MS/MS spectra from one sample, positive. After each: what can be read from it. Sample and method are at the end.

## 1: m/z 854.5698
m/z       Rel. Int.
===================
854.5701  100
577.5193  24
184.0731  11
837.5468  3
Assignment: Neutral losses: NH3 to 837.5468. Tentative composition C43H85NO13P+. Eluted at 344 s.

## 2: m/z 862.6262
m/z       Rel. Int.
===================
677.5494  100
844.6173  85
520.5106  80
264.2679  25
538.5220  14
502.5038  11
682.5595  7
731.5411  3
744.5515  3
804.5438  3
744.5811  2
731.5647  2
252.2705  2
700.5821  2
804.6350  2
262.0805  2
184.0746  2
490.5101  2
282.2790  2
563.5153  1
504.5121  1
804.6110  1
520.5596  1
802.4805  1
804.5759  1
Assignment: Neutral losses: H2O to 844.6173, C12H20O10 to 538.5220. The ion is C46H88NO13+. Eluted at 356 s.

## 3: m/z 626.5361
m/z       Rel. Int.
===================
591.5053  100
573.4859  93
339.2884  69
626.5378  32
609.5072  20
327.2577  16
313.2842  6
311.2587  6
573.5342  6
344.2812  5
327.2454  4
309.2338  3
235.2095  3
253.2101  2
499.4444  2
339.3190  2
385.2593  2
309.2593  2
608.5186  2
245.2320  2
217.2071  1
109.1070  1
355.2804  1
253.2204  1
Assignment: Neutral losses: NH3 to 609.5072. The ion is C37H72NO6+. Class: Glycerolipids. Eluted at 357 s.

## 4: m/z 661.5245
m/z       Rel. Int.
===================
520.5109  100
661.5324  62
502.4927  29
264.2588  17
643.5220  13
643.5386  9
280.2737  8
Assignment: A weak lead: PE-Cer 34:1;O2, C36H73N2O6P, [M+H]+. This scan alone may not settle the call. Eluted at 360 s.

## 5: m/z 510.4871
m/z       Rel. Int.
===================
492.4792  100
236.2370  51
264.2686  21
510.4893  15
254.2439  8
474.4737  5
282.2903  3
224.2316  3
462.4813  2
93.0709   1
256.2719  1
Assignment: A weak lead: Cer 32:1;O2, C32H63NO3, [M+H]+. Eluted at 375 s.

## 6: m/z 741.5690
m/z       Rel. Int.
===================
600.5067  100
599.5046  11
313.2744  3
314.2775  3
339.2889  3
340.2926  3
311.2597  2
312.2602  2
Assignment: Tentative composition C40H81N2NaO6P+. What was isolated is the M+2 isotope of that ion. Eluted at 378 s.

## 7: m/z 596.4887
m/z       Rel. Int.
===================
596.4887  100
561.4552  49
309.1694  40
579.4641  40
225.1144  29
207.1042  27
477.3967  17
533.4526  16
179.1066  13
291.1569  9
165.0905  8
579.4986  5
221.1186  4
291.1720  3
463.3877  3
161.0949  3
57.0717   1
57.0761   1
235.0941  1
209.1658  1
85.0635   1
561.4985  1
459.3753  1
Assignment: Neutral losses: NH3 to 579.4641. Tentative composition C35H66NO6+. Eluted at 383 s.

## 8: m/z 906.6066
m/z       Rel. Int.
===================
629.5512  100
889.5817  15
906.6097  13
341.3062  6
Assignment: Neutral losses: NH3 to 889.5817. A weak lead: PI 38:3, C47H85O13P, [M+NH4]+. Eluted at 384 s.

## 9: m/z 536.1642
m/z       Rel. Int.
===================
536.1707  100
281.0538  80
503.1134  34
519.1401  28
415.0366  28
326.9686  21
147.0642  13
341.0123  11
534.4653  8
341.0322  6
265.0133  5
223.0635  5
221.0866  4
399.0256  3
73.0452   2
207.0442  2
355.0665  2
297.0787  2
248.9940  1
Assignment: Likely siloxane background ion. Eluted at 413 s.

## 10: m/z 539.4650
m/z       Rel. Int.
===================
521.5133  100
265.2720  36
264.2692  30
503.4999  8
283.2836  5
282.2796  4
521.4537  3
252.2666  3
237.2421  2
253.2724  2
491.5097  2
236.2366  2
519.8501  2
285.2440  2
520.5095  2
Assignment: Tentative composition C33H63O5+. Some main peaks are unassigned, so the spectrum may be mixed. Eluted at 413 s.

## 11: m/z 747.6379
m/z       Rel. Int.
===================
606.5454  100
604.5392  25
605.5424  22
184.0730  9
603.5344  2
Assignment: Formula candidates: C42H88N2O6P+ (100% of fragment height). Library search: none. Eluted at 416 s.

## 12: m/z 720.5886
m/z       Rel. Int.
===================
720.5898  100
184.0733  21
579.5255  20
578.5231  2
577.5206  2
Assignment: Ion C40H83NO7P+, likely [M+H]+ of C40H82NO7P; structure open. Class: Glycerophospholipids. Eluted at 418 s.

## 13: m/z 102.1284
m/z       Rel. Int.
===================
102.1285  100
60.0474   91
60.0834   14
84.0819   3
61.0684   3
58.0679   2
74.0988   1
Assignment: Tentative composition C6H16N+. Eluted at 441 s.

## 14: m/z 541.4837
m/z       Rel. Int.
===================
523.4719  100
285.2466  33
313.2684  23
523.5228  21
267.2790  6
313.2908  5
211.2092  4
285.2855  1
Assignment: Neutral losses: H2O to 523.4719. Tentative composition C33H65O5+. Another ion of the same compound would help confirm this. Eluted at 444 s.

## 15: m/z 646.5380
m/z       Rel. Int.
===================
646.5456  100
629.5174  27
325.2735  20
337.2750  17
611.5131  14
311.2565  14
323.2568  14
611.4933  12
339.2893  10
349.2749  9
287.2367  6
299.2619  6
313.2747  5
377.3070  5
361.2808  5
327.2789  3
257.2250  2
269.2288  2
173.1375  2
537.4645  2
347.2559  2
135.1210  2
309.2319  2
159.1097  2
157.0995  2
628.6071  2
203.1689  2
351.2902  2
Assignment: Formula candidates: C40H72NO5+ (82% of fragment height). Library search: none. Eluted at 444 s.

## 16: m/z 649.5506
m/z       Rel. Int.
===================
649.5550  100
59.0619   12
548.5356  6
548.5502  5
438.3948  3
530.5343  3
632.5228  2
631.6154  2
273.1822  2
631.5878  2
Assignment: Likely inorganic or metal-containing ion. Eluted at 444 s.

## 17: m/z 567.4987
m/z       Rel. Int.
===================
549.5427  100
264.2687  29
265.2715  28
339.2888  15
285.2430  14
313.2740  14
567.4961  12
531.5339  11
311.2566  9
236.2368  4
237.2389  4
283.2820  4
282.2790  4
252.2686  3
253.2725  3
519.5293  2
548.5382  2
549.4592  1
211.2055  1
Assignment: The ion is C35H67O5+. Some main peaks are unassigned, so the spectrum may be mixed. Eluted at 446 s.

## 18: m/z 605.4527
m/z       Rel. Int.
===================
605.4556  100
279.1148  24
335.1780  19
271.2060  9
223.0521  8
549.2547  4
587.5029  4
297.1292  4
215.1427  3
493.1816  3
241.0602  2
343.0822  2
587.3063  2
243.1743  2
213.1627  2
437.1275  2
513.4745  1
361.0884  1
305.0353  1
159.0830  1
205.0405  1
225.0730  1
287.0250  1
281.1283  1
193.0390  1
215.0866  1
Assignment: Tentative composition C35H66KO5+. Another ion of the same compound would help confirm this. Eluted at 449 s.

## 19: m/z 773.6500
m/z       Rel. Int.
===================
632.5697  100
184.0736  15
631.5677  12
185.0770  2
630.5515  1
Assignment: The ion is C44H90N2O6P+. Eluted at 450 s.

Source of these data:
Source: Homo sapiens
Medium: delipidated serum DMEM
Method: positive mode QTOF
Genotype: empty vector
Dose: 200 uM
Time: 24 hours
Treatment: BSA-oleic acid
Strain: HuH-7_Lok
Material: cells
Data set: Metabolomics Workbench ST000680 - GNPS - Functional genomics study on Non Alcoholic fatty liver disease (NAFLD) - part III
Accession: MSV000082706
